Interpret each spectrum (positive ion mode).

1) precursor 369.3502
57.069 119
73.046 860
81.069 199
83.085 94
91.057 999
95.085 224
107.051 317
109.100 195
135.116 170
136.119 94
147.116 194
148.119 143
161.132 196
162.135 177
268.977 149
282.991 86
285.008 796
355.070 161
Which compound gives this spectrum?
The ion is C27H45+. This scan alone may not settle the call. Some main peaks are unassigned, so the spectrum may be mixed. tR 9.0 min.

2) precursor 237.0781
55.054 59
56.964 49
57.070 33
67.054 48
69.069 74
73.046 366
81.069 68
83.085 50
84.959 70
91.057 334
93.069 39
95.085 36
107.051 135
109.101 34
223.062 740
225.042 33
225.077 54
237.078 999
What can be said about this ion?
Reads as siloxane background ion. Estimated probability 0.95. tR 9.0 min.

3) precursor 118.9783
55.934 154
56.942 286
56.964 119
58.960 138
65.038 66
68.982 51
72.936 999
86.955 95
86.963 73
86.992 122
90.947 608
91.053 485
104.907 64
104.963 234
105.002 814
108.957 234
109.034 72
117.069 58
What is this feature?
Reads as iron adduct ion (FeC2H7O2+). Estimated probability 0.97. tR 9.0 min.

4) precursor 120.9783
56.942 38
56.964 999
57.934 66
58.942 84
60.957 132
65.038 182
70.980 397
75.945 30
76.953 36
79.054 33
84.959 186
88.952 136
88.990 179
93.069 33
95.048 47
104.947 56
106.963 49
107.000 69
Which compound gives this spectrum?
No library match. No confident formula. Precursor loses CH4O to 88.952, C2H4O2 to 60.957. tR 9.0 min.

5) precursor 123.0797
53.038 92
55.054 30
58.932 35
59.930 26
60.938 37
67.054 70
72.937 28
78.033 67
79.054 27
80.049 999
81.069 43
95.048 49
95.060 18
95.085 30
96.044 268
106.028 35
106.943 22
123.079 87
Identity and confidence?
Ion formula probably C8H11O+. This ion alone may not settle the call. Some main peaks are unassigned, so the spectrum may be mixed. tR 9.0 min.

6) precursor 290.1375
81.044 55
82.052 100
82.064 141 C5H8N+
86.096 49 C5H12N+
93.069 55 C7H9+ loss of C9H11NO4
105.033 327 C7H5O+ loss of C9H15NO3
110.071 92
119.048 59 C8H7O+ loss of C8H13NO3
121.039 223
138.066 47
150.090 73 C9H12NO+ loss of C7H8O3
153.102 66
168.101 999 C9H14NO2+ loss of C7H6O2
177.076 93
180.112 54
233.138 163
245.138 181 C15H19NO2+•
262.165 167
What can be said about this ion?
[M+H]+ of C16H19NO4; best candidate, uncertain: Benzoylecgonine, CN1C2CCC1C(C(=O)O)C(OC(=O)c1ccccc1)C2. Estimated probability 0.60. tR 9.0 min.
Chance of each structure for C16H19NO4 [M+H]+: 0.60 Benzoylecgonine, CN1C2CCC1C(C(=O)O)C(OC(=O)c1ccccc1)C2 | 0.06 CN1C2CCC1(C(=O)c1ccccc1)C(C(=O)O)C(O)C2 | 0.06 CN1C2CCC1C(C(=O)c1ccccc1)C(O)C2C(=O)O | 0.28 other

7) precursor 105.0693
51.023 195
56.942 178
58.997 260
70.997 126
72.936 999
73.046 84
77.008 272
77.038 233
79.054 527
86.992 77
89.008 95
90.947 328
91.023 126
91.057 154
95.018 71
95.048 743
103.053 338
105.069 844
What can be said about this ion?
Ion formula probably C8H9+. Some main peaks are unassigned, so the spectrum may be mixed. tR 9.1 min.

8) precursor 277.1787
56.964 286
57.069 353 C4H9+
81.069 69 C6H9+ loss of C11H16O3
84.959 62
93.069 56 C7H9+ loss of C10H16O3
112.990 44
115.006 85
131.000 52
133.016 184
151.027 88
179.106 230 C11H15O2+ loss of C6H10O
191.058 197
209.068 54
219.135 40
235.168 999 C15H23O2+ loss of C2H2O
235.195 61
249.099 173
277.179 401 precursor
Annotation?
Ion formula probably C17H25O3+. Estimated probability 0.52. tR 9.1 min.
Chance of each structure for C17H24O3 [M+H]+: 0.25 (2,6-ditert-butyl-4-formylphenyl) acetate, CC(=O)Oc1c(C(C)(C)C)cc(C=O)cc1C(C)(C)C | 0.75 other

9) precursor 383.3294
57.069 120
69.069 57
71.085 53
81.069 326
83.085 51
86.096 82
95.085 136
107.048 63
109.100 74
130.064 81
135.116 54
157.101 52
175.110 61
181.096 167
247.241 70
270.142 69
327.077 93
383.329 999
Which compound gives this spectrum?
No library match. No confident formula. Low-mass fragments fit 135.116 C10H15+, 130.064 C9H8N+, 109.100 C8H13+, 107.048 C7H7O+, 95.085 C7H11+, 86.096 C5H12N+, 83.085 C6H11+, 81.069 C6H9+, 71.085 C5H11+, 69.069 C5H9+, 57.069 C4H9+. tR 9.1 min.

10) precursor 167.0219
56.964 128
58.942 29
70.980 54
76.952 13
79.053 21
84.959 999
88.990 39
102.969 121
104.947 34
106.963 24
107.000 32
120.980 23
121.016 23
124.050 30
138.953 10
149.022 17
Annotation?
Reads as inorganic or metal-containing ion. Estimated probability 0.80. tR 9.1 min.

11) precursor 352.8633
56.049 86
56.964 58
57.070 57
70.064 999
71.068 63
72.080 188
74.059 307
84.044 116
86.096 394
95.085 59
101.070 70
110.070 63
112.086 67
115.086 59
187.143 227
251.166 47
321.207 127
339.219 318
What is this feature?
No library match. No confident formula. Low-mass fragments fit 115.086 C5H11N2O+, 112.086 C5H10N3+, 110.070 C5H8N3+, 101.070 C4H9N2O+, 95.085 C7H11+, 86.096 C5H12N+, 84.044 C4H6NO+, 74.059 C3H8NO+, 72.080 C4H10N+, 70.064 C4H8N+, 57.070 C4H9+, 56.049 C3H6N+. tR 9.1 min.

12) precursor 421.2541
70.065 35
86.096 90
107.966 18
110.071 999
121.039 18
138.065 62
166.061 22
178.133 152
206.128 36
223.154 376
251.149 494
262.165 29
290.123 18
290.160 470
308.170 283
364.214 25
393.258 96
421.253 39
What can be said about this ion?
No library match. Ranked ion formulas (unconfirmed): C20H33N6O4+ 0.13. Low-mass fragments fit 138.065 C6H8N3O+, 110.071 C5H8N3+, 86.096 C5H12N+. tR 9.1 min.

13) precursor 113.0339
53.002 28
53.038 32
56.964 108
57.033 32
62.928 94
67.054 105
68.013 63 C3H2NO+ loss of CH3NO
68.049 30
69.044 61 C3H5N2+ loss of CO2
70.028 999 C3H4NO+ loss of HNCO
70.064 32
71.049 52
80.944 38
95.023 66 C4H3N2O+ loss of H2O
95.048 34
96.007 650 C4H2NO2+ loss of NH3
96.043 37
113.034 899 precursor
Best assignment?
[M+H]+ of C4H4N2O2; best candidate, uncertain: Uracil, O=c1cc[nH]c(=O)[nH]1. Estimated probability 0.61. tR 9.1 min.
Chance of each structure for C4H4N2O2 [M+H]+: 0.61 Uracil, O=c1cc[nH]c(=O)[nH]1 | 0.39 other

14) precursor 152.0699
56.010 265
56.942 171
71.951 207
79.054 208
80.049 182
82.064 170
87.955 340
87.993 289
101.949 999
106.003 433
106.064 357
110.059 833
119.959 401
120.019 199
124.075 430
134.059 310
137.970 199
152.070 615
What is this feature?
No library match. No confident formula. Precursor loses H2O to 134.059, CO to 124.075, C2H2O to 110.059, CH2O2 to 106.064. Low-mass fragments fit 124.075 C7H10NO+, 110.059 C6H8NO+, 106.064 C7H8N+, 82.064 C5H8N+, 80.049 C5H6N+, 79.054 C6H7+. tR 9.1 min.

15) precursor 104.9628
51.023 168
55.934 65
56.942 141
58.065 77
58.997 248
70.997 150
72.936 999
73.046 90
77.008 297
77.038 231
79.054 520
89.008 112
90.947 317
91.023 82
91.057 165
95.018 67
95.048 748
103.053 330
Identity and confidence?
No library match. No confident formula. Precursor loses CH4O to 72.936. tR 9.1 min.

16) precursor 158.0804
55.054 116 C4H7+ loss of C3H5NO3
56.049 149 C3H6N+ loss of C4H6O3
56.964 150
58.065 100 C3H8N+ loss of C4H4O3
68.049 108 C4H6N+ loss of C3H6O3
70.065 261 C4H8N+ loss of C3H4O3
71.049 102 C4H7O+ loss of C3H5NO2
81.033 103 C5H5O+ loss of C2H7NO2
84.044 255 C4H6NO+ loss of C3H6O2
84.080 150 C5H10N+ loss of C2H2O3
84.959 339
86.059 109 C4H8NO+ loss of C3H4O2
98.059 401 C5H8NO+ loss of C2H4O2
100.075 137 C5H10NO+ loss of C2H2O2
112.075 271 C6H10NO+ loss of CH2O2
130.064 173
143.072 173
158.080 999 precursor
Annotation?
Likely formula C7H11NO3 ([M+H]+, ion C7H12NO3+). Estimated probability 0.72. tR 9.1 min.

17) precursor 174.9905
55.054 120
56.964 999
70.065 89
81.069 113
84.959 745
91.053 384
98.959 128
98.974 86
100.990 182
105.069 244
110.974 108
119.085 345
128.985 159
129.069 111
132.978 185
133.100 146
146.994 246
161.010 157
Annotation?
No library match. No confident formula. Precursor loses CH2O2 to 128.985, CH2O2 + H2O to 110.974, C2H2O3 to 100.990. tR 9.1 min.

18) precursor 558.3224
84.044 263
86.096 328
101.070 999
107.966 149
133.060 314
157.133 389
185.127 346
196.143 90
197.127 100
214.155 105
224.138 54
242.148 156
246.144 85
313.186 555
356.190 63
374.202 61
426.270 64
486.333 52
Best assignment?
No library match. No confident formula. Low-mass fragments fit 157.133 C8H17N2O+, 101.070 C4H9N2O+, 86.096 C5H12N+, 84.044 C4H6NO+. tR 9.1 min.

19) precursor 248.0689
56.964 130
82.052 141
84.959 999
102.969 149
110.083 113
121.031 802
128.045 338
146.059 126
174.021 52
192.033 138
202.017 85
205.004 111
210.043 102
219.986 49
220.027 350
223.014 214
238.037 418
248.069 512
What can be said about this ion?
The ion is C8H14N3O4S+. Some main peaks are unassigned, so the spectrum may be mixed. tR 9.1 min.

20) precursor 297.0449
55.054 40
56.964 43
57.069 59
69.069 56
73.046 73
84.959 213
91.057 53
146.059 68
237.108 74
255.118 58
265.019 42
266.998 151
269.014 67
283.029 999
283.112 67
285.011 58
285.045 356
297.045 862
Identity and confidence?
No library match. Ranked ion formulas (unconfirmed): C10H17O6S2+ 0.17. Low-mass fragments fit 69.069 C5H9+, 57.069 C4H9+. tR 9.1 min.

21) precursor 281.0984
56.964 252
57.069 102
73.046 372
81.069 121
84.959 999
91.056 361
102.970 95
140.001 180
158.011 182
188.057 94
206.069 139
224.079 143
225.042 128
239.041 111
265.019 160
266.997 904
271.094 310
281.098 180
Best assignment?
Reads as calcium adduct ion (CaC12H21N2OS+). This scan alone may not settle the call. Estimated probability 0.82. tR 9.1 min.

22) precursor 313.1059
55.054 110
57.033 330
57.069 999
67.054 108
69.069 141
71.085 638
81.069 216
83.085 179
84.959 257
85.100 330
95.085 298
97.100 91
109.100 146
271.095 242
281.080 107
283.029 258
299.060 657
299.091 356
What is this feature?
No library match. No confident formula. Precursor loses CH4O to 281.080, C2H2O to 271.095. Low-mass fragments fit 109.100 C8H13+, 97.100 C7H13+, 95.085 C7H11+, 85.100 C6H13+, 83.085 C6H11+, 81.069 C6H9+, 71.085 C5H11+, 69.069 C5H9+, 67.054 C5H7+, 57.069 C4H9+, 57.033 C3H5O+, 55.054 C4H7+. tR 9.2 min.

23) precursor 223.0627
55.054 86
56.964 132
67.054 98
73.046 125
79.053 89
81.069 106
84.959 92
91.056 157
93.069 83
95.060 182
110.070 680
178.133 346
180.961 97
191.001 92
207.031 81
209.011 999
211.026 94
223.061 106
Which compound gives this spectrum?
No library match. No confident formula. Low-mass fragments fit 110.070 C5H8N3+, 95.060 C5H7N2+, 93.069 C7H9+, 81.069 C6H9+, 79.053 C6H7+, 67.054 C5H7+, 55.054 C4H7+. tR 9.2 min.

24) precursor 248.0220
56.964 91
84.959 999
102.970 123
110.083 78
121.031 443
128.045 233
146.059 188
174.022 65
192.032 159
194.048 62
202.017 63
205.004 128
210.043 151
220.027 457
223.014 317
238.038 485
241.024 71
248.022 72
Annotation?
Reads as calcium adduct ion (CaC10H10NO4+). Estimated probability 0.66. tR 9.2 min.

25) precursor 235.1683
56.964 156
57.069 892 C4H9+ loss of C11H14O2
67.054 101 C5H7+ loss of C10H16O2
69.069 42 C5H9+ loss of C10H14O2
81.069 107 C6H9+ loss of C9H14O2
84.959 189
91.053 48 C7H7+ loss of C8H16O2
93.069 55 C7H9+ loss of C8H14O2
95.048 38 C6H7O+ loss of C9H16O
95.085 91 C7H11+ loss of C8H12O2
98.975 50
109.101 60 C8H13+ loss of C7H10O2
119.084 49 C9H11+ loss of C6H12O2
123.043 51 C7H7O2+ loss of C8H16
133.101 65 C10H13+ loss of C5H10O2
179.106 399 C11H15O2+ loss of C4H8
217.194 49
235.168 999 precursor
Best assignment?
[M+H]+ of C15H22O2; a weak lead is 3,5-Ditert-butyl-4-hydroxybenzaldehyde, CC(C)(C)c1cc(C=O)cc(C(C)(C)C)c1O or something close to it. Estimated probability 0.53. tR 9.2 min.
Chance of each structure for C15H22O2 [M+H]+: 0.36 3,5-Ditert-butyl-4-hydroxybenzaldehyde, CC(C)(C)c1cc(C=O)cc(C(C)(C)C)c1O | 0.12 3,5-Di-tert-butylsalicylaldehyde, CC(C)(C)c1cc(C=O)c(O)c(C(C)(C)C)c1 | 0.52 other

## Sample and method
Source: Homo sapiens
MS platform: Orbitrap Fusion Lumos
Method: C18 HSS T3, positive mode
Group: suite 3 material A
Material: plasma (NIST RM 8231 suite)
Extract: cold ethanol protein precipitation
Title: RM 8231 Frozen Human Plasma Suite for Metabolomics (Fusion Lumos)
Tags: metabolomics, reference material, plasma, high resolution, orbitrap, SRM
